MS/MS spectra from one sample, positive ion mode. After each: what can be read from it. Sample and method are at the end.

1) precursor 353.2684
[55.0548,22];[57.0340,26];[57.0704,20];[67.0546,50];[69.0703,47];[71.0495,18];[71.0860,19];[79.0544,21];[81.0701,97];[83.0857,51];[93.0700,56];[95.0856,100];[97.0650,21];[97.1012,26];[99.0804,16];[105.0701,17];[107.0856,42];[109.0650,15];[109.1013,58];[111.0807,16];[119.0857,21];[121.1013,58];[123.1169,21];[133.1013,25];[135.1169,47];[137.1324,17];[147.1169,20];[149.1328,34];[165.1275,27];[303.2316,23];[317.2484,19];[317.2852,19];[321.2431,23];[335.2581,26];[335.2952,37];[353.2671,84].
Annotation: A weak lead: MG 18:3, C21H36O4, [M+H]+. Eluted at 6.7 min.
Fragment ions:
  m/z 353.2671 C21H37O4+ (precursor)
  m/z 335.2581 C21H35O3+ loss of H2O
  m/z 321.2431 C20H33O3+ loss of CH4O
  m/z 317.2484 C21H33O2+ loss of 2 H2O
  m/z 303.2316 C20H31O2+ loss of CH6O2
  m/z 165.1275 C11H17O+ loss of C10H20O3
  m/z 149.1328 C11H17+
  m/z 137.1324 C10H17+
  m/z 123.1169 C9H15+
  m/z 119.0857 C9H11+
  m/z 111.0807 C7H11O+
  m/z 109.1013 C8H13+
  m/z 109.0650 C7H9O+
  m/z 107.0856 C8H11+
  m/z 105.0701 C8H9+
  m/z 99.0804 C6H11O+
  m/z 97.1012 C7H13+
  m/z 97.0650 C6H9O+
  m/z 95.0856 C7H11+
  m/z 93.0700 C7H9+
  m/z 83.0857 C6H11+
  m/z 81.0701 C6H9+
  m/z 79.0544 C6H7+
  m/z 71.0860 C5H11+
  m/z 71.0495 C4H7O+
  m/z 69.0703 C5H9+
  m/z 67.0546 C5H7+
  m/z 57.0704 C4H9+
  m/z 57.0340 C3H5O+
  m/z 55.0548 C4H7+

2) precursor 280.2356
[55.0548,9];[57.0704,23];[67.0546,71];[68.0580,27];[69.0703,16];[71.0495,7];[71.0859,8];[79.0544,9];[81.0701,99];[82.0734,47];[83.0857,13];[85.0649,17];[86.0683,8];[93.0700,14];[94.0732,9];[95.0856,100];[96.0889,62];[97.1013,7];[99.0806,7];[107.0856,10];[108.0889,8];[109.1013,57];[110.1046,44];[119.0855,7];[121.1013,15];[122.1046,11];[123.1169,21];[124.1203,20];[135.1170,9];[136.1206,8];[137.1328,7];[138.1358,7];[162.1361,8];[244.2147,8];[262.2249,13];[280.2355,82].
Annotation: Ion formula C18H31O2+; adduct and structure open. Class: Fatty Acyls. The selected precursor is its M+1 isotope peak. Eluted at 6.7 min.

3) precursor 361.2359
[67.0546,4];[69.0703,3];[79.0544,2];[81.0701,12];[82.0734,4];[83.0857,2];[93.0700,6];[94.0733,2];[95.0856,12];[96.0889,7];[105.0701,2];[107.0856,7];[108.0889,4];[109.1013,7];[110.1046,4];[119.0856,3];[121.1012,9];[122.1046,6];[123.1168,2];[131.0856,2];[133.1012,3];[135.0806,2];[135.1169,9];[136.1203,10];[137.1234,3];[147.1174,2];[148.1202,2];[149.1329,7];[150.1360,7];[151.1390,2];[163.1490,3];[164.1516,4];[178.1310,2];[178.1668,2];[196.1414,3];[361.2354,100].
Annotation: Fragments with one fitting formula: 149.1329 C11H17+, 135.0806 C9H11O+, 123.1168 C9H15+, 119.0856 C9H11+, 109.1013 C8H13+, 107.0856 C8H11+, 105.0701 C8H9+, 95.0856 C7H11+, 93.0700 C7H9+, 83.0857 C6H11+, 81.0701 C6H9+, 79.0544 C6H7+, 69.0703 C5H9+, 67.0546 C5H7+. Eluted at 6.8 min.

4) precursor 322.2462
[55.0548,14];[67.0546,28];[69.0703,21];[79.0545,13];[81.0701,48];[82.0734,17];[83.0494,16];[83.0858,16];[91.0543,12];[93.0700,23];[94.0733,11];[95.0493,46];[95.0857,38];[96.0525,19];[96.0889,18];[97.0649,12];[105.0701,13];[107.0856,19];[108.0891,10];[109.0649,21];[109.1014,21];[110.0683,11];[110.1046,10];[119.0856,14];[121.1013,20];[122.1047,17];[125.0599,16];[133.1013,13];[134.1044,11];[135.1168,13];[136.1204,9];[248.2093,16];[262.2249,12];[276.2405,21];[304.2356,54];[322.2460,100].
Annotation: Ion formula C20H33O3+; adduct and structure open. The selected precursor is its M+1 isotope peak. Eluted at 6.8 min.

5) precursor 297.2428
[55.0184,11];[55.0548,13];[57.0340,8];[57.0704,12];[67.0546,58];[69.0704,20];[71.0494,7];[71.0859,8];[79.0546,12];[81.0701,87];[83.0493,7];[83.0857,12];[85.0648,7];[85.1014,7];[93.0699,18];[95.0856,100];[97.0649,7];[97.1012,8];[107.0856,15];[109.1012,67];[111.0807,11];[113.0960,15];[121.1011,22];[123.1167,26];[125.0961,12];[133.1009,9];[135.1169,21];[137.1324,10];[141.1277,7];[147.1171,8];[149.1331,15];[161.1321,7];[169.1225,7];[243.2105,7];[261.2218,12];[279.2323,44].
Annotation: A weak lead: FA 18:1;O2, C18H34O4, [M+H-H2O]+. Eluted at 6.8 min.
Fragment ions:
  m/z 279.2323 C18H31O2+ loss of H2O
  m/z 261.2218 C18H29O+ loss of 2 H2O
  m/z 243.2105 C18H27+ loss of 3 H2O
  m/z 169.1225 C10H17O2+ loss of C8H16O
  m/z 161.1321 C12H17+ loss of C6H16O3
  m/z 149.1331 C11H17+ loss of C7H16O3
  m/z 141.1277 C9H17O+ loss of C9H16O2
  m/z 137.1324 C10H17+ loss of C8H16O3
  m/z 125.0961 C8H13O+ loss of C10H20O2
  m/z 123.1167 C9H15+ loss of C9H18O3
  m/z 113.0960 C7H13O+ loss of C11H20O2
  m/z 111.0807 C7H11O+ loss of C11H22O2
  m/z 109.1012 C8H13+ loss of C10H20O3
  m/z 107.0856 C8H11+ loss of C10H22O3
  m/z 97.1012 C7H13+
  m/z 97.0649 C6H9O+
  m/z 95.0856 C7H11+
  m/z 93.0699 C7H9+
  m/z 85.1014 C6H13+
  m/z 85.0648 C5H9O+
  m/z 83.0857 C6H11+
  m/z 83.0493 C5H7O+
  m/z 81.0701 C6H9+
  m/z 79.0546 C6H7+
  m/z 71.0859 C5H11+
  m/z 71.0494 C4H7O+
  m/z 69.0704 C5H9+
  m/z 67.0546 C5H7+
  m/z 57.0704 C4H9+
  m/z 57.0340 C3H5O+
  m/z 55.0548 C4H7+
  m/z 55.0184 C3H3O+

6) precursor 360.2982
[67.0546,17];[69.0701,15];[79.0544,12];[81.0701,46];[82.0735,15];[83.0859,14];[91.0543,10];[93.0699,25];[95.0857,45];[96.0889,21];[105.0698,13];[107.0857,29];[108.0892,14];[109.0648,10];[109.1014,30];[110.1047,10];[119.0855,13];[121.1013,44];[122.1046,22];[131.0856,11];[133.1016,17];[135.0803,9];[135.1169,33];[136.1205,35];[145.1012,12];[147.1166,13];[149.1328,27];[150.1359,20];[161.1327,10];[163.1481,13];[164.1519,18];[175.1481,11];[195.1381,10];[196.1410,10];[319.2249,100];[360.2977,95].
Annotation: Fragments with one fitting formula: 163.1481 C12H19+, 149.1328 C11H17+, 135.0803 C9H11O+, 119.0855 C9H11+, 109.1014 C8H13+, 109.0648 C7H9O+, 107.0857 C8H11+, 105.0698 C8H9+, 95.0857 C7H11+, 93.0699 C7H9+, 91.0543 C7H7+, 83.0859 C6H11+, 81.0701 C6H9+, 79.0544 C6H7+, 69.0701 C5H9+, 67.0546 C5H7+. Eluted at 6.8 min.

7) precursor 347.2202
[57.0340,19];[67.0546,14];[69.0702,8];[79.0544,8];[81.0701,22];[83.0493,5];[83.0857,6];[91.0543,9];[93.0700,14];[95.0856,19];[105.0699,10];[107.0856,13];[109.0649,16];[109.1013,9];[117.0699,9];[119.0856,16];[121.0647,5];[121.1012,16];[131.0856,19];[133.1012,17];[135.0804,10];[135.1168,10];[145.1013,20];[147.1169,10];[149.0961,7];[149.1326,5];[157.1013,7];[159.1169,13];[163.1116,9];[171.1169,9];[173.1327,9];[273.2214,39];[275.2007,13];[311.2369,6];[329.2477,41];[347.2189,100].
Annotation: Fragments with one fitting formula: 173.1327 C13H17+, 171.1169 C13H15+, 163.1116 C11H15O+, 157.1013 C12H13+, 149.1326 C11H17+, 149.0961 C10H13O+, 135.0804 C9H11O+, 121.0647 C8H9O+, 119.0856 C9H11+, 117.0699 C9H9+, 109.1013 C8H13+, 109.0649 C7H9O+, 107.0856 C8H11+, 105.0699 C8H9+, 95.0856 C7H11+, 93.0700 C7H9+, 91.0543 C7H7+, 83.0857 C6H11+, 83.0493 C5H7O+, 81.0701 C6H9+, 79.0544 C6H7+, 69.0702 C5H9+, 67.0546 C5H7+, 57.0340 C3H5O+. Eluted at 6.9 min.

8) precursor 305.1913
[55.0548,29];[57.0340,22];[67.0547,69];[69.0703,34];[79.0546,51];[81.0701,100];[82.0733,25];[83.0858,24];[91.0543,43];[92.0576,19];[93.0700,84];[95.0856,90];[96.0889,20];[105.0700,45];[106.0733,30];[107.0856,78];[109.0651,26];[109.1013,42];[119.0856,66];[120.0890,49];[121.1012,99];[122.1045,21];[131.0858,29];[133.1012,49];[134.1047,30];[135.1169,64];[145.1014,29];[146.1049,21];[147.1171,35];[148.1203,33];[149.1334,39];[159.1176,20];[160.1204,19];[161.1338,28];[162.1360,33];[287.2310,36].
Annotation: Fragments with one fitting formula: 119.0856 C9H11+, 109.1013 C8H13+, 109.0651 C7H9O+, 107.0856 C8H11+, 105.0700 C8H9+, 95.0856 C7H11+, 93.0700 C7H9+, 91.0543 C7H7+, 83.0858 C6H11+, 81.0701 C6H9+, 79.0546 C6H7+, 69.0703 C5H9+, 67.0547 C5H7+, 57.0340 C3H5O+, 55.0548 C4H7+. Tentative formulas, best first: C22H25O+ (79% of fragment height). Eluted at 6.9 min.

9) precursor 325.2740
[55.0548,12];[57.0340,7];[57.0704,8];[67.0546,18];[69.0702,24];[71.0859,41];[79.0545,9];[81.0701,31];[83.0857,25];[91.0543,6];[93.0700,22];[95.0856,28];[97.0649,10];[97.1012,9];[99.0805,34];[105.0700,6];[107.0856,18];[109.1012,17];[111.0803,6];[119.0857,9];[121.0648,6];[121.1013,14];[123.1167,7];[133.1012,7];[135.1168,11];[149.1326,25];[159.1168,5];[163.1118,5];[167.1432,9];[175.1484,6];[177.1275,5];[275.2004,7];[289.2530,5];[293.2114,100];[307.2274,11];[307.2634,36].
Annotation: Ion formula C20H37O3+; adduct and structure open. Eluted at 6.9 min.
Fragment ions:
  m/z 307.2634 C20H35O2+ loss of H2O
  m/z 289.2530 C20H33O+ loss of 2 H2O
  m/z 177.1275 C12H17O+ loss of C8H20O2
  m/z 175.1484 C13H19+ loss of C7H18O3
  m/z 167.1432 C11H19O+ loss of C9H18O2
  m/z 163.1118 C11H15O+ loss of C9H22O2
  m/z 149.1326 C11H17+ loss of C9H20O3
  m/z 123.1167 C9H15+
  m/z 121.0648 C8H9O+
  m/z 119.0857 C9H11+
  m/z 111.0803 C7H11O+
  m/z 109.1012 C8H13+
  m/z 107.0856 C8H11+
  m/z 105.0700 C8H9+
  m/z 99.0805 C6H11O+
  m/z 97.1012 C7H13+
  m/z 97.0649 C6H9O+
  m/z 95.0856 C7H11+
  m/z 93.0700 C7H9+
  m/z 91.0543 C7H7+
  m/z 83.0857 C6H11+
  m/z 81.0701 C6H9+
  m/z 79.0545 C6H7+
  m/z 71.0859 C5H11+
  m/z 69.0702 C5H9+
  m/z 67.0546 C5H7+
  m/z 57.0704 C4H9+
  m/z 57.0340 C3H5O+
  m/z 55.0548 C4H7+

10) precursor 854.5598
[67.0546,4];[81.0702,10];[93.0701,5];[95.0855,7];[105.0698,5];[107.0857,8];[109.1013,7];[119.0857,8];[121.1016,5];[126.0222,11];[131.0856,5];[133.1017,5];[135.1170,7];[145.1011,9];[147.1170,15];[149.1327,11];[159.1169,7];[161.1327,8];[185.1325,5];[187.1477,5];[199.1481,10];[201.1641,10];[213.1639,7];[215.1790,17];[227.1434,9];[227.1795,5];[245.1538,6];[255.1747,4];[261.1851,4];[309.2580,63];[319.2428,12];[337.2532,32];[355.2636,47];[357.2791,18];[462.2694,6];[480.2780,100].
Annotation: Fragments with one fitting formula: 161.1327 C12H17+, 149.1327 C11H17+, 119.0857 C9H11+, 109.1013 C8H13+, 107.0857 C8H11+, 95.0855 C7H11+, 81.0702 C6H9+. Eluted at 6.9 min.

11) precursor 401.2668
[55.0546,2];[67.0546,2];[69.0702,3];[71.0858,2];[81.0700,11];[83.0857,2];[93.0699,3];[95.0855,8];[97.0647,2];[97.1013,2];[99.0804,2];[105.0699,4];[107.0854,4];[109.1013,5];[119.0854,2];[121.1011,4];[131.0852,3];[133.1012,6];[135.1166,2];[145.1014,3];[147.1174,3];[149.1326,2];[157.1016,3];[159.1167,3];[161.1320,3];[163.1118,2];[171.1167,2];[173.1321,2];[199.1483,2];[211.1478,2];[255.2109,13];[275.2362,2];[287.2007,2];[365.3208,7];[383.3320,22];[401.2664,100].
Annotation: Fragments with one fitting formula: 173.1321 C13H17+, 171.1167 C13H15+, 163.1118 C11H15O+, 161.1320 C12H17+, 157.1016 C12H13+, 149.1326 C11H17+, 119.0854 C9H11+, 109.1013 C8H13+, 107.0854 C8H11+, 105.0699 C8H9+, 99.0804 C6H11O+, 97.1013 C7H13+, 97.0647 C6H9O+, 95.0855 C7H11+, 93.0699 C7H9+, 83.0857 C6H11+, 81.0700 C6H9+, 71.0858 C5H11+, 69.0702 C5H9+, 67.0546 C5H7+, 55.0546 C4H7+. Eluted at 7.0 min.

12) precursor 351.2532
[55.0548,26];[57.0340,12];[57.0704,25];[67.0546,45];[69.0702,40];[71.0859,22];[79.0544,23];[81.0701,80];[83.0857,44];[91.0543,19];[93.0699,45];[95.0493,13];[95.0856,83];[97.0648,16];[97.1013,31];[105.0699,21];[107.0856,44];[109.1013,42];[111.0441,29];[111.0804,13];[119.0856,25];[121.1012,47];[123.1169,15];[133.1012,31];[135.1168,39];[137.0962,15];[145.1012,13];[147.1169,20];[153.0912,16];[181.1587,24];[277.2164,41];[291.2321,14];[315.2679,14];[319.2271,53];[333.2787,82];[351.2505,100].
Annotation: Precursor loses CH4O to 319.2271, C2H4O2 to 291.2321. Fragments with one fitting formula: 137.0962 C9H13O+, 123.1169 C9H15+, 119.0856 C9H11+, 111.0804 C7H11O+, 111.0441 C6H7O2+, 109.1013 C8H13+, 107.0856 C8H11+, 105.0699 C8H9+, 97.1013 C7H13+, 97.0648 C6H9O+, 95.0856 C7H11+, 95.0493 C6H7O+, 93.0699 C7H9+, 91.0543 C7H7+, 83.0857 C6H11+, 81.0701 C6H9+, 79.0544 C6H7+, 71.0859 C5H11+, 69.0702 C5H9+, 67.0546 C5H7+, 57.0704 C4H9+, 57.0340 C3H5O+, 55.0548 C4H7+. Eluted at 7.0 min.

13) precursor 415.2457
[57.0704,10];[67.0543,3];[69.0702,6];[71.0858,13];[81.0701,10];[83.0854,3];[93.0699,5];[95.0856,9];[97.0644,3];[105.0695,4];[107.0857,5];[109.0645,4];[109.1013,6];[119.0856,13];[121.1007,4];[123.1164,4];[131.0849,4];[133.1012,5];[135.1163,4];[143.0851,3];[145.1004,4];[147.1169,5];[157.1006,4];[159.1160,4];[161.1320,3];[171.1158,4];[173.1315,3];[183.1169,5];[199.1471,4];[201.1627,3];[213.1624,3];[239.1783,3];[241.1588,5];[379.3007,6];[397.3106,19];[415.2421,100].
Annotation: Fragments with one fitting formula: 161.1320 C12H17+, 157.1006 C12H13+, 143.0851 C11H11+, 123.1164 C9H15+, 119.0856 C9H11+, 109.1013 C8H13+, 107.0857 C8H11+, 105.0695 C8H9+, 95.0856 C7H11+, 93.0699 C7H9+, 83.0854 C6H11+, 81.0701 C6H9+, 71.0858 C5H11+, 69.0702 C5H9+, 67.0543 C5H7+, 57.0704 C4H9+. Eluted at 7.0 min.

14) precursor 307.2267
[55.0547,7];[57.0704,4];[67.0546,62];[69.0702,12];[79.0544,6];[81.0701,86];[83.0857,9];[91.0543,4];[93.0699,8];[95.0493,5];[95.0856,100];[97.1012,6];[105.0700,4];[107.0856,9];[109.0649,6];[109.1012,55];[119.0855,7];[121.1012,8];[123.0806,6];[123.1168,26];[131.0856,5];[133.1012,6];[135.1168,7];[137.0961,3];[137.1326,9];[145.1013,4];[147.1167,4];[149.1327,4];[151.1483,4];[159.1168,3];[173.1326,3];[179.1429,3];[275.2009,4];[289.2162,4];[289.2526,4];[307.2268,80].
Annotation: Ion formula C19H31O3+; adduct and structure open. This scan alone may not settle the call. Eluted at 7.0 min.
Fragment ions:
  m/z 307.2268 C19H31O3+ (precursor)
  m/z 289.2162 C19H29O2+ loss of H2O
  m/z 275.2009 C18H27O2+ loss of CH4O
  m/z 151.1483 C11H19+ loss of C8H12O3
  m/z 137.1326 C10H17+ loss of C9H14O3
  m/z 123.1168 C9H15+ loss of C10H16O3
  m/z 123.0806 C8H11O+ loss of C11H20O2
  m/z 119.0855 C9H11+ loss of C10H20O3
  m/z 109.1012 C8H13+ loss of C11H18O3
  m/z 109.0649 C7H9O+ loss of C12H22O2
  m/z 107.0856 C8H11+
  m/z 105.0700 C8H9+
  m/z 97.1012 C7H13+
  m/z 95.0856 C7H11+
  m/z 95.0493 C6H7O+
  m/z 93.0699 C7H9+
  m/z 83.0857 C6H11+
  m/z 81.0701 C6H9+
  m/z 79.0544 C6H7+
  m/z 69.0702 C5H9+
  m/z 67.0546 C5H7+
  m/z 57.0704 C4H9+
  m/z 55.0547 C4H7+

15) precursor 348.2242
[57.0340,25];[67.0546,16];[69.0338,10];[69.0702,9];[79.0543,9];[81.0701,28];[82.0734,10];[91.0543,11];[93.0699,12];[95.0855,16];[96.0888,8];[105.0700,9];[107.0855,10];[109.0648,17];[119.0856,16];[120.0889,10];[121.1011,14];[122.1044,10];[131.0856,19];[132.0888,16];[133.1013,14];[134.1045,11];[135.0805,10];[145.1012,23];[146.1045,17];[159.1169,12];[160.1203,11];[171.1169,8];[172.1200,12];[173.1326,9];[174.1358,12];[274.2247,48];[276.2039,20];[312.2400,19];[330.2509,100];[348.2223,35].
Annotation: Ion formula probably C21H31O4+. The selected precursor is its M+1 isotope peak. Eluted at 7.0 min.

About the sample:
Source given for the study: environmental samples
MS platform: Q Exactive
Method: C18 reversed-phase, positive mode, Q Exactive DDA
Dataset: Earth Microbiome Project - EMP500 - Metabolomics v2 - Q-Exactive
